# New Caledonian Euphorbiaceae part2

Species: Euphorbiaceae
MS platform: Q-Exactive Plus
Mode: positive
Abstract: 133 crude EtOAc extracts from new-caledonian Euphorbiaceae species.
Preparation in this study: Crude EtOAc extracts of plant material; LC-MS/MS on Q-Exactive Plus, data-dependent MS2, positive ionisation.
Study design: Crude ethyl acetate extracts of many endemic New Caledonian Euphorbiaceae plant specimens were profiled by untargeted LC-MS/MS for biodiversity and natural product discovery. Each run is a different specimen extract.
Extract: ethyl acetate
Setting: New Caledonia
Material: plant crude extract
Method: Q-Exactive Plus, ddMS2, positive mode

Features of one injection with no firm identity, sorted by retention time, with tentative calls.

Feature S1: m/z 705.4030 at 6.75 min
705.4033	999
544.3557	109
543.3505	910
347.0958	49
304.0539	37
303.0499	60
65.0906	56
No formula scored well. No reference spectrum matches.

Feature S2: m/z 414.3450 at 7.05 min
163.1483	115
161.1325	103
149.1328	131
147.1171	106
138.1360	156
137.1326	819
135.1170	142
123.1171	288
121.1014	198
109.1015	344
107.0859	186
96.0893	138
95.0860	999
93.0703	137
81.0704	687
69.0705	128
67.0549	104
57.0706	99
Ion formula C28H45O2+; adduct and structure open. The selected precursor is its M+1 isotope peak.

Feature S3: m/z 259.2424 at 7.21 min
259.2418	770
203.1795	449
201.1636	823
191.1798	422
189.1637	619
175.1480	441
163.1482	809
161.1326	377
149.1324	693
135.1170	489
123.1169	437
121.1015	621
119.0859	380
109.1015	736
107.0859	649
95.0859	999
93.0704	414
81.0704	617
By mass alone: 163.1482 C12H19+, 149.1324 C11H17+, 109.1015 C8H13+, 107.0859 C8H11+, 95.0859 C7H11+. No formula scored well. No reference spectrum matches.
